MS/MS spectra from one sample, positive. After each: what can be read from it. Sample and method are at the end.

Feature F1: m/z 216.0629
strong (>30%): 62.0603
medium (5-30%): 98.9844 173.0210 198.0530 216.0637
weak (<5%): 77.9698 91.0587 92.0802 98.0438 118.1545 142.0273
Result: [M+H]+ of C5H14NO6P, probably glycerol-3-phosphoethanolamine, NCCOP(=O)(O)OCC(O)CO. Retention 1.5 min.
Annotated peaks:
  m/z 62.0603 C2H8NO+ (loss of C3H7O5P)
  m/z 98.9844 H4O4P+ (loss of C5H11NO2)
  m/z 173.0210 C3H10O6P+ (loss of C2H5N)
  m/z 198.0530 C5H13NO5P+ (loss of H2O)
  m/z 216.0637 C5H15NO6P+ precursor
Chance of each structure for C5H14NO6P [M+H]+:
  glycerol-3-phosphoethanolamine, NCCOP(=O)(O)OCC(O)CO 0.86
  something else 0.14

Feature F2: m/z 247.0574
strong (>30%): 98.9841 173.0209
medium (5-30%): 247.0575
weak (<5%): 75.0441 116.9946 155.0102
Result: [M+H]+ of C6H15O8P, probably glycero-3-phospho-(1'-glycerol), O=P(O)(OCC(O)CO)OCC(O)CO. Retention 1.6 min.
Annotated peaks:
  m/z 75.0441 C3H7O2+ (loss of C3H9O6P)
  m/z 98.9841 H4O4P+ (loss of C6H12O4)
  m/z 173.0209 C3H10O6P+ (loss of C3H6O2)
  m/z 247.0575 C6H16O8P+ precursor
Chance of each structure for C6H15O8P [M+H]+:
  glycero-3-phospho-(1'-glycerol), O=P(O)(OCC(O)CO)OCC(O)CO 0.72
  O=P(O)(OCC(O)CO)OC(CO)CO 0.04
  something else 0.24

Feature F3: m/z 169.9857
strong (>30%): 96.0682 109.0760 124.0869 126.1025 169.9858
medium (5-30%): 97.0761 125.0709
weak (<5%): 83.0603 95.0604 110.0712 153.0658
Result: Unassigned. Retention 1.5 min.

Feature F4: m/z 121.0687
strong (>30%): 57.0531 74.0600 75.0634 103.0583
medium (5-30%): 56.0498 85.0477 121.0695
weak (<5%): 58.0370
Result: Composition C4H10NO3+; not identified further. The selected precursor is its M+1 isotope peak. Retention 1.6 min.

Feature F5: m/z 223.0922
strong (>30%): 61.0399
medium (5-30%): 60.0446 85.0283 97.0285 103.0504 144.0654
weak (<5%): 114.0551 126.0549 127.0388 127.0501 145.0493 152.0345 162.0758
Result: [M+H]+ of C7H14N2O6; best candidate, uncertain: NC(=O)NC1OC(CO)C(O)C(O)C1O. Retention 1.6 min.
Annotated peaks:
  m/z 60.0446 C2H6NO+ (loss of C5H9NO5)
  m/z 85.0283 C4H5O2+ (loss of C3H10N2O4)
  m/z 97.0285 C5H5O2+ (loss of C2H10N2O4)
  m/z 103.0504 C3H7N2O2+ (loss of C4H8O4)
  m/z 144.0654 C6H10NO3+ (loss of CH5NO3)
  m/z 145.0493 C6H9O4+ (loss of CH6N2O2)
Chance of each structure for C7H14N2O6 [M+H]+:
  NC(=O)NC1OC(CO)C(O)C(O)C1O 0.54
  something else 0.46

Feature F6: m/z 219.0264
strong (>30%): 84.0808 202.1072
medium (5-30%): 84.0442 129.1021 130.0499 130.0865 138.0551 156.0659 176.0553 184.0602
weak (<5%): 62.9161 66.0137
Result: Fragments with one fitting formula: 130.0499 C5H8NO3+, 84.0442 C4H6NO+. Retention 1.6 min.

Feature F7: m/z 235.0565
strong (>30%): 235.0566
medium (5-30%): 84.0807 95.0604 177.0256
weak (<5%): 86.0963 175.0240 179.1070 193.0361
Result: Best ion formula, uncertain: C6H13KN4NaO2+. Another ion of the same compound would help confirm this. Retention 1.5 min.
Annotated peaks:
  m/z 84.0807 C5H10N+ (loss of CH3KN3NaO2)
  m/z 86.0963 C5H12N+ (loss of CHKN3NaO2)
  m/z 95.0604 C5H7N2+ (loss of CH6KN2NaO2)
  m/z 175.0240 C5H9KN2NaO+ (loss of CH4N2O)
  m/z 235.0566 C6H13KN4NaO2+ precursor

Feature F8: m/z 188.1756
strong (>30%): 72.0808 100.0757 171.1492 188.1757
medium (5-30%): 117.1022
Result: Likely N8-Acetylspermidine, CC(=O)NCCCCNCCCN or a close isomer (C9H21N3O, [M+H]+). Retention 1.5 min.
Annotated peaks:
  m/z 72.0808 C4H10N+ (loss of C5H12N2O)
  m/z 100.0757 C5H10NO+ (loss of C4H12N2)
  m/z 117.1022 C5H13N2O+ (loss of C4H9N)
  m/z 171.1492 C9H19N2O+ (loss of NH3)
  m/z 188.1757 C9H22N3O+ precursor
Chance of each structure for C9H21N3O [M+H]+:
  N1-Acetylspermidine, CC(=O)NCCCNCCCCN 0.30
  N8-Acetylspermidine, CC(=O)NCCCCNCCCN 0.06
  something else 0.64

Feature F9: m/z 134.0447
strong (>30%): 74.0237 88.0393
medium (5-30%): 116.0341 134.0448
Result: Likely Aspartic acid, NC(CC(=O)O)C(=O)O or a close isomer (C4H7NO4, [M+H]+). Retention 1.5 min.
Annotated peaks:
  m/z 74.0237 C2H4NO2+ (loss of C2H4O2)
  m/z 88.0393 C3H6NO2+ (loss of CH2O2)
  m/z 116.0341 C4H6NO3+ (loss of H2O)
  m/z 134.0448 C4H8NO4+ precursor
Chance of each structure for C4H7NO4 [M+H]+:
  Aspartic acid, NC(CC(=O)O)C(=O)O 0.48
  something else 0.52

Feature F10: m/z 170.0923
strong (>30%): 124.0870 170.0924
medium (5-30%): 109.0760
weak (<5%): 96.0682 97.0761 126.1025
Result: [M+H]+ of C7H11N3O2, probably 1-Methyl-L-histidine, Cn1cnc(CC(N)C(=O)O)c1. Retention 1.5 min.
Annotated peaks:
  m/z 109.0760 C6H9N2+ (loss of CH3NO2)
  m/z 124.0870 C6H10N3+ (loss of CH2O2)
  m/z 170.0924 C7H12N3O2+ precursor
Chance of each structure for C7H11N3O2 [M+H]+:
  1-Methyl-L-histidine, Cn1cnc(CC(N)C(=O)O)c1 0.79
  3-methylhistidine, Cn1cncc1CC(N)C(=O)O 0.04
  something else 0.17

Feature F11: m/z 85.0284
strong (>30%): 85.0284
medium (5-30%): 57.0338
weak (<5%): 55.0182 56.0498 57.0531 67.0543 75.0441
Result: Likely formula C4H4O2 ([M+H]+, ion C4H5O2+). This scan alone may not settle the call. Retention 1.6 min.
Annotated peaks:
  m/z 55.0182 C3H3O+ (loss of CH2O)
  m/z 57.0338 C3H5O+ (loss of CO)
  m/z 85.0284 C4H5O2+ precursor
Chance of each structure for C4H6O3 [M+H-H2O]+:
  Succinic acid semialdehyde, O=CCCC(=O)O 0.16
  something else 0.84

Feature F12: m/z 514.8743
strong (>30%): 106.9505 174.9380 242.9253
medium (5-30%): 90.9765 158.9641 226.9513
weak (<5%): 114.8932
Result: Reads as inorganic or metal-containing ion. Retention 1.4 min.

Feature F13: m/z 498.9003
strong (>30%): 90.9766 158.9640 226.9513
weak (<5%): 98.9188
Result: Reads as salt cluster ion (C7H3O10F6Na6+). Retention 1.4 min.

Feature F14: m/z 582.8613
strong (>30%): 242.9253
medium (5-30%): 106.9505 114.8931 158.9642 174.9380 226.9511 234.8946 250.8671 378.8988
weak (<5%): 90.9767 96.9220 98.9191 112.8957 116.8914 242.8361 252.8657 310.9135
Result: Reads as inorganic or metal-containing ion. Retention 1.4 min.

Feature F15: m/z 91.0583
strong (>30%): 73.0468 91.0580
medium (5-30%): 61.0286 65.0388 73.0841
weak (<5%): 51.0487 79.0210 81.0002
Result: Losses from the precursor: H2O to 73.0468. Retention 1.6 min.

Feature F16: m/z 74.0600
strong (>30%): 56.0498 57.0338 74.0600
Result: Likely formula C3H7NO ([M+H]+, ion C3H8NO+). Retention 1.6 min.
Annotated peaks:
  m/z 56.0498 C3H6N+ (loss of H2O)
  m/z 57.0338 C3H5O+ (loss of NH3)
  m/z 74.0600 C3H8NO+ precursor
Chance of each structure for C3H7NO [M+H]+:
  Aminoacetone, CC(=O)CN 0.22
  Propanamide, CCC(N)=O 0.09
  2-aminoprop-2-en-1-ol, C=C(N)CO 0.03
  something else 0.66

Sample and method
Species: Homo sapiens
Preparation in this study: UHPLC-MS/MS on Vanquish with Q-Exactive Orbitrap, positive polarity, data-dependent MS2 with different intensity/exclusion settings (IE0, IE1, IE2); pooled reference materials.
Material: vaginal fluid
Method: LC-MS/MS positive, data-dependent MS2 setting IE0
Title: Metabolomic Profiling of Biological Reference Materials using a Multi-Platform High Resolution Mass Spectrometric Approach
Tags: Metabolomics, Biofluid
MassIVE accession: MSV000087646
